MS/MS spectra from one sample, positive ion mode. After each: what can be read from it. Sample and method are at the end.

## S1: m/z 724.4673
major (above 10% of base peak):
133.086 [C6H13O3+] 177.112 [C8H17O4+] 99.080 [C6H11O+] 143.107 [C8H15O2+]
minor (below 10%):
187.133 [C10H19O3+] 131.070 [C6H11O3+] 175.096 231.159 239.150 195.123 283.174 151.097 113.096 221.139
-> Tentative composition C32H70NO16+. Estimated probability 0.65. It comes off at 4.1 min.
Structure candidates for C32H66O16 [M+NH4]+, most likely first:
  OCCOCCOCCOCCOCCOCCOCCOCCCCOCCOCCOCCOCCOCCOCCOCCO (in silico): 16%
  none of these: 84%

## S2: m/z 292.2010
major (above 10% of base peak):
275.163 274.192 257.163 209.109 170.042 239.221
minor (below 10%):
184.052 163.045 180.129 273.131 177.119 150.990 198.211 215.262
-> Tentative composition C16H26N3O2+. It comes off at 4.8 min.

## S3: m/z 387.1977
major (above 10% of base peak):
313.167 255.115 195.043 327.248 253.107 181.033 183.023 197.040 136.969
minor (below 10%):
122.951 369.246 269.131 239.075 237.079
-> Tentative composition C17H32NaO8+. A better scan would help confirm this. It comes off at 4.5 min.

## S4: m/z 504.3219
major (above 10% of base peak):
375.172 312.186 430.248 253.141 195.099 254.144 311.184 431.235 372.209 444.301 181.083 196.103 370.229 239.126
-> Tentative composition C29H47NO4P+. A better scan would help confirm this. It comes off at 4.6 min.

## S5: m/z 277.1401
major (above 10% of base peak):
277.141 [precursor]
minor (below 10%):
260.163 135.117 [C10H15+] 219.138 [C14H19O2+ (loss of H3NaO2)] 123.080 [C8H11O+] 149.133 [C11H17+] 259.204 260.210 137.096 [C9H13O+] 147.117 [C11H15+] 235.170 121.101 [C9H13+] 259.132 177.127 [C12H17O+]
-> Tentative composition C14H22NaO4+. A better scan would help confirm this. Estimated probability 0.73. It comes off at 4.5 min.

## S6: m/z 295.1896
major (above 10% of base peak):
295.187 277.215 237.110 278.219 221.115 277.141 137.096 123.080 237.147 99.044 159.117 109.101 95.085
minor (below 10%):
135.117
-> Tentative composition C17H27O4+. A better scan would help confirm this. It comes off at 4.6 min.

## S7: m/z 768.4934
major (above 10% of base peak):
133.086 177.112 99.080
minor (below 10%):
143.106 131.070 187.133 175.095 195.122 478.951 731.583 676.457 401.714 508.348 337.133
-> Low-mass fragments fit 133.086 C6H13O3+, 99.080 C6H11O+. Possible markers: 133.086 (polyethylene glycol unit). It comes off at 4.2 min.

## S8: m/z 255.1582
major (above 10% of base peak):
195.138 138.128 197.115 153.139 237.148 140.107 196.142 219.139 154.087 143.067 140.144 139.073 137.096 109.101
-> Tentative composition C14H23O4+. A better scan would help confirm this. It comes off at 5.5 min.

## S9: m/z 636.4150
major (above 10% of base peak):
133.086 [C6H13O3+] 177.112 [C8H17O4+] 99.080 [C6H11O+] 143.107 [C8H15O2+] 187.133 [C10H19O3+]
minor (below 10%):
131.070 [C6H11O3+] 195.122 [C8H19O5+] 231.159 [C12H23O4+] 239.150 151.097 221.139 175.097 164.879 628.890
-> Tentative composition C28H62NO14+. Estimated probability 0.64. It comes off at 4.1 min.
Structure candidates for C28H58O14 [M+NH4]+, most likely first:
  OCCOCCOCCOCCOCCOCCOCCCCOCCOCCOCCOCCOCCOCCO (in silico): 8%
  OCCOCCOCCOCCOCCOCCCCOCCOCCOCCOCCOCCOCCOCCO (in silico): 3%
  none of these: 89%

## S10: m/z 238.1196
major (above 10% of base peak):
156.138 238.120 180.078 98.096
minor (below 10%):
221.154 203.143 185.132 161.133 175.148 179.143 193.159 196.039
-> Low-mass fragments fit 156.138 C9H18NO+, 98.096 C6H12N+. Candidate ion formulas, none certain: C9H21NO4P+ 0.38. It comes off at 5.4 min.

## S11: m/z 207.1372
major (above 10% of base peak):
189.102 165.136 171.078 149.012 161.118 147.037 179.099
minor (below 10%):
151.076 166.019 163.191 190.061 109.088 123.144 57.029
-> Composition C13H19O2+; not identified further. A better scan would help confirm this. Some main peaks are unassigned, so the spectrum may be mixed. It comes off at 5.6 min.

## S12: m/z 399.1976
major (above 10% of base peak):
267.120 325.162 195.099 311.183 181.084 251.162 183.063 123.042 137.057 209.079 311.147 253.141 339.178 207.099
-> Losses from the precursor: C2H4O2 to 339.178, C6H10O4 to 253.141. It comes off at 4.4 min.

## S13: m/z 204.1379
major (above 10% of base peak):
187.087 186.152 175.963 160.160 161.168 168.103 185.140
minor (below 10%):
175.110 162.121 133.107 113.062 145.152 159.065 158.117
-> Tentative composition C13H18NO+. A better scan would help confirm this. Some main peaks are unassigned, so the spectrum may be mixed. It comes off at 4.6 min.

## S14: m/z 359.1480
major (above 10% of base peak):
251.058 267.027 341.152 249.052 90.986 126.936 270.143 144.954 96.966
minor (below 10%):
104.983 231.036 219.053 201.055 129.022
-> Tentative composition C20H23O6+. A better scan would help confirm this. Some main peaks are unassigned, so the spectrum may be mixed. It comes off at 5.0 min.

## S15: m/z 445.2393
major (above 10% of base peak):
195.099 [C9H16NaO3+] 181.084 [C8H14NaO3+] 253.141 [C12H22NaO4+] 313.163 [C14H26NaO6+] 371.207 [C19H31O7+ (loss of CH7NaO2)] 239.126 [C11H20NaO4+] 445.240 [precursor] 313.198 [C15H30NaO5+] 183.063 [C7H12NaO4+] 385.256 255.157 [C12H24NaO4+] 139.073 [C6H12NaO2+] 137.057 [C6H10NaO2+] 123.042 [C5H8NaO2+]
-> Tentative composition C20H38NaO9+. Estimated probability 0.69. It comes off at 4.5 min.

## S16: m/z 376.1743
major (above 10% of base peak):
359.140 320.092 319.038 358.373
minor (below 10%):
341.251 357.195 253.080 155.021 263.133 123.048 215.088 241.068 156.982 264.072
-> Tentative composition C20H26NO6+. A better scan would help confirm this. It comes off at 4.9 min.

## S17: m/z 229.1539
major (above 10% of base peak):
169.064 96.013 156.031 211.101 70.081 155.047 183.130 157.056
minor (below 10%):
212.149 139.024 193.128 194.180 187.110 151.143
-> Composition C11H21N2O3+; not identified further. A better scan would help confirm this. Some main peaks are unassigned, so the spectrum may be mixed. It comes off at 5.1 min.

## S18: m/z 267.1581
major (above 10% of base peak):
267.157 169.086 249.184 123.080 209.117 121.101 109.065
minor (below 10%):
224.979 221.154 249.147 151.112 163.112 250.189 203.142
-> Losses from the precursor: CH2O2 to 221.154, CH2O2 + H2O to 203.142, C6H10O4 to 121.101. Low-mass fragments fit 163.112 C11H15O+, 151.112 C10H15O+, 123.080 C8H11O+, 121.101 C9H13+. It comes off at 5.4 min.

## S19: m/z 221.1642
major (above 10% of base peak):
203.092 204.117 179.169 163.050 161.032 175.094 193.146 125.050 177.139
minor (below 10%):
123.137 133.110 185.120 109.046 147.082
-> Tentative composition C13H21N2O+. A better scan would help confirm this. Some main peaks are unassigned, so the spectrum may be mixed. It comes off at 4.5 min.

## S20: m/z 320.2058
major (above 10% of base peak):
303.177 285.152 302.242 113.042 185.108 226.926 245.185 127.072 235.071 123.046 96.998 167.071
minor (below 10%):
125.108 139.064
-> Composition C15H30NO6+; not identified further. A better scan would help confirm this. Some main peaks are unassigned, so the spectrum may be mixed. It comes off at 4.4 min.

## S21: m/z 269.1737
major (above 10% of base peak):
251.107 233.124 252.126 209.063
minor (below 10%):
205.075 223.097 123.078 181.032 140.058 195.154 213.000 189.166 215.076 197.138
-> Composition C15H25O4+; not identified further. A better scan would help confirm this. Some main peaks are unassigned, so the spectrum may be mixed. It comes off at 4.8 min.

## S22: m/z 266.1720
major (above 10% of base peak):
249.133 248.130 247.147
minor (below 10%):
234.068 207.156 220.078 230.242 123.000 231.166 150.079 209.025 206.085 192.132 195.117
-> Tentative composition C13H25NNaO3+. This ion alone may not settle the call. It comes off at 4.3 min.

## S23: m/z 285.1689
major (above 10% of base peak):
213.148 [C12H21O3+ (loss of C3H4O2)] 231.159 [C12H23O4+ (loss of C3H2O)] 171.149 222.969 239.164 [C14H23O3+ (loss of CH2O2)] 167.143 [C11H19O+] 114.128 160.977 157.133 149.132 [C11H17+] 123.117 [C9H15+] 267.190 123.081 [C8H11O+] 125.000
-> Composition C15H25O5+; not identified further. A better scan would help confirm this. Estimated probability 0.96. It comes off at 4.8 min.
Structure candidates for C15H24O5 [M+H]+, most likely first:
  Dihydroartemisinin, CC1CCC2C(C)C(O)OC3OC4(C)CCC1C32OO4: 24%
  none of these: 76%

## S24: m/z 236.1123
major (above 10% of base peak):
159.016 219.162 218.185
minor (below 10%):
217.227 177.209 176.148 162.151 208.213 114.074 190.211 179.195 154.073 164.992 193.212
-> Tentative composition C9H18NO6+. A better scan would help confirm this. Some main peaks are unassigned, so the spectrum may be mixed. It comes off at 5.0 min.

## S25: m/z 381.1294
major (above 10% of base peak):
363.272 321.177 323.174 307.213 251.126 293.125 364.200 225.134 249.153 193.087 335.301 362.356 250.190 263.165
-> Tentative composition C20H22NaO6+. Some main peaks are unassigned, so the spectrum may be mixed. It comes off at 5.0 min.

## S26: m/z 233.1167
major (above 10% of base peak):
205.122 [C13H17O2+ (loss of CO)] 149.060 [C9H9O2+ (loss of C5H8O)] 233.117 [precursor]
minor (below 10%):
121.028 177.091
-> [M+H-H2O]+ of C14H18O4; a weak lead is 5-(4-ethoxyphenyl)-3-methyl-5-oxopentanoic acid, CCOc1ccc(C(=O)CC(C)CC(=O)O)cc1 or something close to it. Estimated probability 0.52. It comes off at 4.3 min.
Structure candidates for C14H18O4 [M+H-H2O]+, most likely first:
  5-(4-ethoxyphenyl)-3-methyl-5-oxopentanoic acid, CCOc1ccc(C(=O)CC(C)CC(=O)O)cc1: 38%
  none of these: 62%

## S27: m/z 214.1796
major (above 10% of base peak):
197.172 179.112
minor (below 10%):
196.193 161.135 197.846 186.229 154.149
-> Tentative composition C12H24NO2+. A better scan would help confirm this. Some main peaks are unassigned, so the spectrum may be mixed. It comes off at 5.3 min.

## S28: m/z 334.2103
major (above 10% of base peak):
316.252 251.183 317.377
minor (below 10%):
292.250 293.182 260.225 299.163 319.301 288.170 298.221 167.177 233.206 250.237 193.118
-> Tentative composition C18H28N3O3+. A better scan would help confirm this. Some main peaks are unassigned, so the spectrum may be mixed. It comes off at 5.3 min.

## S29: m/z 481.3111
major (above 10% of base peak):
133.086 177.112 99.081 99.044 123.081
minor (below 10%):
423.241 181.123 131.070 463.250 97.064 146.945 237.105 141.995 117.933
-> Low-mass fragments fit 133.086 C6H13O3+, 123.081 C8H11O+, 99.081 C6H11O+. Possible markers: 133.086 (polyethylene glycol unit). Candidate ion formulas, none certain: C25H46NaO7+ 0.25. It comes off at 4.1 min.

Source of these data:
Species: Homo sapiens
MS platform: LTQ Orbitrap Velos
Run details: time: 18 hours; treatment: MERS-CoV expressing RFP infection; material: Calu-3 2B4 cells; method: lipidomics, positive mode
Data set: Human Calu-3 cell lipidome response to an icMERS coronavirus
